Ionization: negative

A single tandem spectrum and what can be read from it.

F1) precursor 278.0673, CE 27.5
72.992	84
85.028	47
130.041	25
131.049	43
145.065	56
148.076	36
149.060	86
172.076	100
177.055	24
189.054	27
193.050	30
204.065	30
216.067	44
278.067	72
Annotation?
Fragments with one fitting formula: 130.041 C7H4N3-.
